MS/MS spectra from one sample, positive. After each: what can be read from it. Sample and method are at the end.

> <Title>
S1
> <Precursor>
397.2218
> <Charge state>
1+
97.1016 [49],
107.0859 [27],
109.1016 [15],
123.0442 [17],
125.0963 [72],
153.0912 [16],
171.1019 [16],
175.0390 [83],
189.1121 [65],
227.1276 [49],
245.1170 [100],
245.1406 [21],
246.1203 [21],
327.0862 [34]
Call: Small ions: 171.1019 C9H15O3+, 125.0963 C8H13O+, 123.0442 C7H7O2+, 109.1016 C8H13+, 107.0859 C8H11+, 97.1016 C7H13+. tR 239 s.

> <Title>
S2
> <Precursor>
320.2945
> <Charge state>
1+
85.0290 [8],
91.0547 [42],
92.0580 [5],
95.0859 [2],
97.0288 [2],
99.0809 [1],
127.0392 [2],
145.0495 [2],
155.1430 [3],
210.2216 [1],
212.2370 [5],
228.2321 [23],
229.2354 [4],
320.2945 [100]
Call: Fragments: 228.2321 C14H30NO+, 212.2370 C14H30N+, 155.1430 C10H19O+, 91.0547 C7H7+. Ion C21H38NO+, likely [M]+ of C21H38NO; structure open. Class: Benzene and substituted derivatives. Estimated probability 0.82. tR 242 s.
Chance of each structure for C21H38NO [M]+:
- benzyl-(2-hydroxydodecyl)-dimethylazanium, CCCCCCCCCCC(O)C[N+](C)(C)Cc1ccccc1, p=0.09
- benzyl-(12-hydroxydodecyl)-dimethylazanium, C[N+](C)(CCCCCCCCCCCCO)Cc1ccccc1, p=0.05
- something else, p=0.86

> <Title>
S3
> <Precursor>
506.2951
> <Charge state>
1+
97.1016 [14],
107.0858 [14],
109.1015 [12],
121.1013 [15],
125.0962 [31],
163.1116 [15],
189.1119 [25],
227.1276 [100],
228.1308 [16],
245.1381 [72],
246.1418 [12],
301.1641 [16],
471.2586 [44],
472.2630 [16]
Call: Main product ions: 245.1381 C12H21O5+, 227.1276 C12H19O4+. Best ion formula, uncertain: C24H44NO10+. Estimated probability 0.88. tR 244 s.

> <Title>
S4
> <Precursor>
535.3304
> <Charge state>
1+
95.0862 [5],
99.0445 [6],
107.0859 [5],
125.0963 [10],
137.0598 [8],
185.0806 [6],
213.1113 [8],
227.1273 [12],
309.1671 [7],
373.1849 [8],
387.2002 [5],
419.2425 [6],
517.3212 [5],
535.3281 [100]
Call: Losses from the precursor: H2O to 517.3212. Small ions: 125.0963 C8H13O+, 107.0859 C8H11+, 99.0445 C5H7O2+, 95.0862 C7H11+. tR 235 s.

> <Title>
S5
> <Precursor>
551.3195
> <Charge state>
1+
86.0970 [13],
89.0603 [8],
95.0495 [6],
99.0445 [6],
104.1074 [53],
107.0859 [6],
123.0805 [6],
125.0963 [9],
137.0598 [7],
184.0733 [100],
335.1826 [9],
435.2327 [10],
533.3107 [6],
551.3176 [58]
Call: Small ions: 125.0963 C8H13O+, 123.0805 C8H11O+, 107.0859 C8H11+, 104.1074 C5H14NO+, 99.0445 C5H7O2+, 95.0495 C6H7O+, 89.0603 C4H9O2+, 86.0970 C5H12N+. Often a marker: 104.1074 (choline); isomers are possible. tR 236 s.

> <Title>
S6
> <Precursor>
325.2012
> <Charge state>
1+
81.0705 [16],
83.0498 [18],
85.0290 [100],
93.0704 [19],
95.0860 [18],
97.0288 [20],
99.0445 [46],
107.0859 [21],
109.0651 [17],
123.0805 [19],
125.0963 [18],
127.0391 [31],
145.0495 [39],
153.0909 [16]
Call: Ion C18H29O5+, likely [M+H]+ of C18H28O5; structure open. Estimated probability 0.85. tR 233 s.
Chance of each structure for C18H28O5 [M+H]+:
- Hymeglusin, CC(=CC(=O)O)C=C(C)CC(C)CCCCC1OC(=O)C1CO, p=0.09
- CC12CC3OCCCC3OC1CC1OC3CCCOC3CC1O2, p=0.05
- something else, p=0.86

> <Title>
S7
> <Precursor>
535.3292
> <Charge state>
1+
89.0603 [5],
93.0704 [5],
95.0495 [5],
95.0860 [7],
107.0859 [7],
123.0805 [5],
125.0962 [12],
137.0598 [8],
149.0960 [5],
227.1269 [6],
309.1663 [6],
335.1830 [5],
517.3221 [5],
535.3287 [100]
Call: Small ions: 149.0960 C10H13O+, 125.0962 C8H13O+, 123.0805 C8H11O+, 107.0859 C8H11+, 95.0860 C7H11+, 95.0495 C6H7O+, 93.0704 C7H9+, 89.0603 C4H9O2+. Often a marker: 89.0603 (polyethylene glycol unit); isomers are possible. tR 241 s.

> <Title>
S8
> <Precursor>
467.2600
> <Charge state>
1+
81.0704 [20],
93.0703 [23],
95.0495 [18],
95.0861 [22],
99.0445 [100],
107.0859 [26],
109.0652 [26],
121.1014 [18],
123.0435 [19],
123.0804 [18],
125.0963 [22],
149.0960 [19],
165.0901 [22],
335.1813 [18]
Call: Formula candidates: C20H39N2O10+ (95% of fragment height). Small ions: 125.0963 C8H13O+, 123.0804 C8H11O+, 109.0652 C7H9O+, 107.0859 C8H11+, 99.0445 C5H7O2+, 95.0861 C7H11+, 93.0703 C7H9+, 81.0704 C6H9+. tR 239 s.

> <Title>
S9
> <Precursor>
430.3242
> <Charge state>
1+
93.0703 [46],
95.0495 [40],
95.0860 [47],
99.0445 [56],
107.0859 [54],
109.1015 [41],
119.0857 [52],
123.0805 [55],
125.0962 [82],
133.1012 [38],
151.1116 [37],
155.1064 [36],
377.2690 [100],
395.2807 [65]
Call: Small ions: 125.0962 C8H13O+, 123.0805 C8H11O+, 119.0857 C9H11+, 109.1015 C8H13+, 107.0859 C8H11+, 99.0445 C5H7O2+, 95.0860 C7H11+, 93.0703 C7H9+. tR 242 s.

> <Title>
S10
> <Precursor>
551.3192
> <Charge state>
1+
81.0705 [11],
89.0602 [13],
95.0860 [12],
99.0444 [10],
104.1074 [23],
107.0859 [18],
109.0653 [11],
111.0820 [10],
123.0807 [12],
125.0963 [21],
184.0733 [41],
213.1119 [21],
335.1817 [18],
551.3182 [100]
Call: Small ions: 125.0963 C8H13O+, 123.0807 C8H11O+, 109.0653 C7H9O+, 107.0859 C8H11+, 104.1074 C5H14NO+, 95.0860 C7H11+, 89.0602 C4H9O2+, 81.0705 C6H9+. Often a marker: 104.1074 (choline), 89.0602 (polyethylene glycol unit); isomers are possible. tR 242 s.

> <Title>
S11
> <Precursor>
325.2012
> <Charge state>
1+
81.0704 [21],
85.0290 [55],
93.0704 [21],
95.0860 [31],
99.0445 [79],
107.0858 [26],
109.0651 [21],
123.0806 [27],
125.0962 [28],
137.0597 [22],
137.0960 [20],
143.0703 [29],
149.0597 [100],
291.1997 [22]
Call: Fragment formulas: 149.0597 C9H9O2+, 99.0445 C5H7O2+, 95.0860 C7H11+, 85.0290 C4H5O2+. Ion C18H29O5+, likely [M+H]+ of C18H28O5; structure open. Estimated probability 0.78. tR 239 s.

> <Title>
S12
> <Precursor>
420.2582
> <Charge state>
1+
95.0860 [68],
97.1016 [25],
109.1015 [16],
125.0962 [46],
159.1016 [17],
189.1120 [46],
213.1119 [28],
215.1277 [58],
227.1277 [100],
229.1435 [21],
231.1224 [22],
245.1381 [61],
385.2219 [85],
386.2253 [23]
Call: Fragments: 385.2219 C20H33O7+, 245.1381 C12H21O5+, 227.1277 C12H19O4+, 215.1277 C11H19O4+, 189.1120 C9H17O4+, 95.0860 C7H11+. Best ion formula, uncertain: C20H38NO8+. tR 243 s.

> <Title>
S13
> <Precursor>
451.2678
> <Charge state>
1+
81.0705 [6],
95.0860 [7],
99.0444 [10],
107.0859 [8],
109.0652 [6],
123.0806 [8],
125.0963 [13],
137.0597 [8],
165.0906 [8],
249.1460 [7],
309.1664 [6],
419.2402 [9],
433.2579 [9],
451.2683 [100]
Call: Formula candidates: C23H40NaO7+ (100% of fragment height). Losses from the precursor: H2O to 433.2579. Small ions: 125.0963 C8H13O+, 123.0806 C8H11O+, 109.0652 C7H9O+, 107.0859 C8H11+, 99.0444 C5H7O2+, 95.0860 C7H11+, 81.0705 C6H9+. tR 235 s.

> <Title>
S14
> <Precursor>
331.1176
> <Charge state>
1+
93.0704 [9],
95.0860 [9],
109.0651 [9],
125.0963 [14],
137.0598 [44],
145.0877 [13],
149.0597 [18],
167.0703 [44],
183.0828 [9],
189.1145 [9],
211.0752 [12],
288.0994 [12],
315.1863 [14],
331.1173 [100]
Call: Fragment formulas: 167.0703 C9H11O3+, 149.0597 C9H9O2+, 137.0598 C8H9O2+. Ion C18H19O6+, likely [M+H]+ of C18H18O6; structure open. Estimated probability 0.78. tR 237 s.

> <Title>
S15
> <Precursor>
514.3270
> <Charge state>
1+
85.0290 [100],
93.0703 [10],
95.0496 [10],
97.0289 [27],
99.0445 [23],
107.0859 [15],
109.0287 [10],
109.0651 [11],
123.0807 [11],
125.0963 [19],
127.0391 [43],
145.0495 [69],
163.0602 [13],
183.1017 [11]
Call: Formula candidates: C29H44N3O5+ (100% of fragment height); C27H49NO6P+ (100% of fragment height). Small ions: 127.0391 C6H7O3+, 125.0963 C8H13O+, 123.0807 C8H11O+, 109.0651 C7H9O+, 107.0859 C8H11+, 99.0445 C5H7O2+, 97.0289 C5H5O2+, 85.0290 C4H5O2+. tR 243 s.

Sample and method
Source given for the study: environmental samples
Mass spectrometer: Q-Exactive
Preparation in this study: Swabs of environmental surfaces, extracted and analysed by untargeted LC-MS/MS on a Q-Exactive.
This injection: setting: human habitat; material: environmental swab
Data set: MS Human Habitat Group 2
MassIVE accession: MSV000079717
